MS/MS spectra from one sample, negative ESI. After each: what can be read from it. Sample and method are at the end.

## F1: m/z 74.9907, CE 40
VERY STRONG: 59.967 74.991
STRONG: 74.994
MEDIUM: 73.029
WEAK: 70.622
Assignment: C2H3OS-; most likely C2H4OS as [M-H]-. No structure assigned. Confidence 0.88. The spectrum may be mixed. RT = 675 s.
Chance of each structure for C2H4OS [M-H]-: Thioacetic acid, CC(=O)S: 43%; other: 57%

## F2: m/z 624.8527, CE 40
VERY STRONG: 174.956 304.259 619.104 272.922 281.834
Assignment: Likely inorganic or metal-containing ion. Confidence 0.65. RT = 676 s

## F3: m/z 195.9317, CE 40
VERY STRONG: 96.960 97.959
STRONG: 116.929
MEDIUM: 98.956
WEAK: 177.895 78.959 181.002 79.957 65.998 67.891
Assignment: Likely inorganic or metal-containing ion. Confidence 0.80. The spectrum may be mixed. RT = 678 s

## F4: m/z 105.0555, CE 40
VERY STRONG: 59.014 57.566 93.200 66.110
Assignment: Best ion formula, uncertain: C4H9O3-. Another ion of the same compound would help confirm this. Some main peaks are unassigned, so the spectrum may be mixed. RT = 678 s

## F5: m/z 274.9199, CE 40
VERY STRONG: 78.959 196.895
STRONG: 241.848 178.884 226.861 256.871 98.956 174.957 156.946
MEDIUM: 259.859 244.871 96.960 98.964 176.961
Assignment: Likely inorganic or metal-containing ion. Confidence 0.80. The spectrum may be mixed. RT = 680 s

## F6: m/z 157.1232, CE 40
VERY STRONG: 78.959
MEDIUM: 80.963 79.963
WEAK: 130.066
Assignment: Best ion formula, uncertain: C9H17O2-. Some main peaks are unassigned, so the spectrum may be mixed. The spectrum may be mixed. RT = 684 s

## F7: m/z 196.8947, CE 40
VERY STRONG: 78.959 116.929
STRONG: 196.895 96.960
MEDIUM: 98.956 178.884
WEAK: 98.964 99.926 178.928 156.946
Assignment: Likely inorganic or metal-containing ion. Confidence 0.80. The spectrum may be mixed. RT = 684 s

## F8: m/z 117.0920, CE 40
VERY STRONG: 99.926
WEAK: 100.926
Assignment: Best ion formula, uncertain: C6H13O2-. The spectrum may be mixed. RT = 690 s

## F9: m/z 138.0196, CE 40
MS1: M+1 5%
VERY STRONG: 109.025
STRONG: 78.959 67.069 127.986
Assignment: Best ion formula, uncertain: C6H4NO3-. Some main peaks are unassigned, so the spectrum may be mixed. RT = 691 s

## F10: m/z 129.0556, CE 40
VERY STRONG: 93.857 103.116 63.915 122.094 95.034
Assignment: Best ion formula, uncertain: C6H9O3-. The spectrum may be mixed. RT = 694 s

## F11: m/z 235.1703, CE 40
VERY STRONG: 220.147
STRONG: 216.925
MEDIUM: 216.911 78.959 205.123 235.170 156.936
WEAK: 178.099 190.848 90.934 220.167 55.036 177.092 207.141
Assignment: [M-H]- of C15H24O2; best candidate, uncertain: 2,6-di-tert-butyl-4-methoxyphenol, COc1cc(C(C)(C)C)c(O)c(C(C)(C)C)c1. Confidence 0.54. The spectrum may be mixed. RT = 695 s.
Annotated peaks: 235.170 precursor; 220.147 C14H20O2-•; 205.123 C13H17O2-
Chance of each structure for C15H24O2 [M-H]-: 2,6-di-tert-butyl-4-methoxyphenol, COc1cc(C(C)(C)C)c(O)c(C(C)(C)C)c1: 54%; 2,5-Di-tert-butyl-4-methoxyphenol, COc1cc(C(C)(C)C)c(O)cc1C(C)(C)C: 17%; other: 29%

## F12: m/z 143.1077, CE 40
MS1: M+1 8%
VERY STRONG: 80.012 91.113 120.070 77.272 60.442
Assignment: Best ion formula, uncertain: C8H15O2-. Some main peaks are unassigned, so the spectrum may be mixed. RT = 697 s

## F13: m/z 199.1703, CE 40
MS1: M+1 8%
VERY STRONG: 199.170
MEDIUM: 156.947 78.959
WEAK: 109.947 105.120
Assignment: Best ion formula, uncertain: C12H23O2-. RT = 701 s

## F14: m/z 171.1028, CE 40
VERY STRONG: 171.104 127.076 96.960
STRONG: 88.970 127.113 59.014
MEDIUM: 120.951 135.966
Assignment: Best ion formula, uncertain: C9H15O3-. The spectrum may be mixed. RT = 703 s

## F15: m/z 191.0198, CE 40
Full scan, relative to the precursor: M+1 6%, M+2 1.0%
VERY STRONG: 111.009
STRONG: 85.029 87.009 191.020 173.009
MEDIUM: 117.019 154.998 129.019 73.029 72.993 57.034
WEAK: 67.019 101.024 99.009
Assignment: [M-H]- of C6H8O7; best candidate, uncertain: Citric acid, O=C(O)CC(O)(CC(=O)O)C(=O)O. Likely class: Carboxylic acids and derivatives. Confidence 0.64. RT = 707 s.
Annotated peaks: 191.020 precursor; 173.009 C6H5O6-; 129.019 C5H5O4-; 117.019 C4H5O4-; 111.009 C5H3O3-; 87.009 C3H3O3-; 85.029 C4H5O2-; 73.029 C3H5O2-; 72.993 C2HO3-; 57.034 C3H5O-
Chance of each structure for C6H8O7 [M-H]-: Citric acid, O=C(O)CC(O)(CC(=O)O)C(=O)O: 64%; other: 36%

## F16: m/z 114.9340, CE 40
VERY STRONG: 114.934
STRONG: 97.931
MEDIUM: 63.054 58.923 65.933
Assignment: Likely inorganic or metal-containing ion. Confidence 0.65. The spectrum may be mixed. RT = 711 s

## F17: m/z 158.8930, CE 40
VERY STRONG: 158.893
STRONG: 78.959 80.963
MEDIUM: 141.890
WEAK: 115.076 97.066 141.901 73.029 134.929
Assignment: Likely inorganic or metal-containing ion. Confidence 0.80. The spectrum may be mixed. RT = 713 s

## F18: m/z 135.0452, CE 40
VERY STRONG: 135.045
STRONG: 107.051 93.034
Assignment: C8H7O2-; most likely C8H8O2 as [M-H]-. No structure assigned. Confidence 0.85. The spectrum may be mixed. RT = 714 s.
Annotated peaks: 135.045 precursor; 107.051 C7H7O-; 93.034 C6H5O-
Chance of each structure for C8H8O2 [M-H]-: Phenylacetic acid, O=C(O)Cc1ccccc1: 12%; 2'-Hydroxyacetophenone, CC(=O)c1ccccc1O: 9%; 2-Hydroxyacetophenone, O=C(CO)c1ccccc1: 5%; 4-Hydroxyphenylacetaldehyde, O=CCc1ccc(O)cc1: 4%; Benzyl formate, O=COCc1ccccc1: 3%; other: 67%

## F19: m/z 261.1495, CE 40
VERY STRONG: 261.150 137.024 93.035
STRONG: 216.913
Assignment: Tentatively Homosalate, CC1CC(OC(=O)c2ccccc2O)CC(C)(C)C1 or a related isomer (C16H22O3, [M-H]-). Confidence 0.51. RT = 719 s.
Annotated peaks: 261.150 precursor; 137.024 C7H5O3-; 93.035 C6H5O-
Chance of each structure for C16H22O3 [M-H]-: Homosalate, CC1CC(OC(=O)c2ccccc2O)CC(C)(C)C1: 29%; [(E)-non-6-enyl] 4-hydroxybenzoate, CCC=CCCCCCOC(=O)c1ccc(O)cc1: 8%; other: 63%

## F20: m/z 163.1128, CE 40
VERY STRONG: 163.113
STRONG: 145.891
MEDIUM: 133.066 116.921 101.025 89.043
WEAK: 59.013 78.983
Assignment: C11H15O-; most likely C11H16O as [M-H]-. No structure assigned. The spectrum may be mixed. RT = 720 s

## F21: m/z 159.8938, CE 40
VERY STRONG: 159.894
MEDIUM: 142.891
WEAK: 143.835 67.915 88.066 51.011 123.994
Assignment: Likely inorganic or metal-containing ion. Confidence 0.65. RT = 721 s

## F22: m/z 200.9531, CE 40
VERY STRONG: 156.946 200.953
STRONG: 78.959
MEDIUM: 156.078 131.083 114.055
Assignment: Likely inorganic or metal-containing ion. Confidence 0.80. RT = 721 s

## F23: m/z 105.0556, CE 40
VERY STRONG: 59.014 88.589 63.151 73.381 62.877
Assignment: Best ion formula, uncertain: C4H9O3-. Another ion of the same compound would help confirm this. Some main peaks are unassigned, so the spectrum may be mixed. RT = 722 s

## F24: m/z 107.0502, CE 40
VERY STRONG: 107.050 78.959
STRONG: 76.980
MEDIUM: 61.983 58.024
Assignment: Best ion formula, uncertain: C7H7O-. Possibly formed in the source. Some main peaks are unassigned, so the spectrum may be mixed. The spectrum may be mixed. RT = 725 s

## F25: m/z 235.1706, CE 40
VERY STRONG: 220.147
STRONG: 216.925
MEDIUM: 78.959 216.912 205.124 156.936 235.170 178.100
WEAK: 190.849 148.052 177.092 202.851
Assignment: [M-H]- of C15H24O2; best candidate, uncertain: 2,6-di-tert-butyl-4-methoxyphenol, COc1cc(C(C)(C)C)c(O)c(C(C)(C)C)c1. Confidence 0.55. The spectrum may be mixed. RT = 727 s.
Annotated peaks: 235.170 precursor; 220.147 C14H20O2-•; 205.124 C13H17O2-
Chance of each structure for C15H24O2 [M-H]-: 2,6-di-tert-butyl-4-methoxyphenol, COc1cc(C(C)(C)C)c(O)c(C(C)(C)C)c1: 55%; 2,5-Di-tert-butyl-4-methoxyphenol, COc1cc(C(C)(C)C)c(O)cc1C(C)(C)C: 17%; other: 28%

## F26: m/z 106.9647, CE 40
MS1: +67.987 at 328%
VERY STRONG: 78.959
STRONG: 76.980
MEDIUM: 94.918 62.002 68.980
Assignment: Likely inorganic or metal-containing ion. Confidence 0.65. RT = 727 s

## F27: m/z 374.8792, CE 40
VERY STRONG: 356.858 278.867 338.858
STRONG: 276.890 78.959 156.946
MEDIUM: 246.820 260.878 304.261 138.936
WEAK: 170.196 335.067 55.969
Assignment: Likely inorganic or metal-containing ion. Confidence 0.80. The spectrum may be mixed. RT = 727 s

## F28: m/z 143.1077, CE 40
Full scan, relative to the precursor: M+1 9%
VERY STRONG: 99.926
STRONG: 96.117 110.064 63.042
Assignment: The ion is C8H15O2-. Some main peaks are unassigned, so the spectrum may be mixed. RT = 730 s

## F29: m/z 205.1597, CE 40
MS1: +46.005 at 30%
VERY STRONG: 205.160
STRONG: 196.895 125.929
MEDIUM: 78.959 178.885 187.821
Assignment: Best ion formula, uncertain: C14H21O-. The call may need more than this one scan. RT = 733 s

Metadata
Mass spectrometer: Thermo Q Exactive HF-X Orbitrap
Preparation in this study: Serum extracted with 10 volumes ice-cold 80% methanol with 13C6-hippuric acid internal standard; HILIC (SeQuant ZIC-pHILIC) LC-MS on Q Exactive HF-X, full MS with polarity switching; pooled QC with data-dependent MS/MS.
Run type: pooled QC
Method: negative ion data-dependent MS/MS
Run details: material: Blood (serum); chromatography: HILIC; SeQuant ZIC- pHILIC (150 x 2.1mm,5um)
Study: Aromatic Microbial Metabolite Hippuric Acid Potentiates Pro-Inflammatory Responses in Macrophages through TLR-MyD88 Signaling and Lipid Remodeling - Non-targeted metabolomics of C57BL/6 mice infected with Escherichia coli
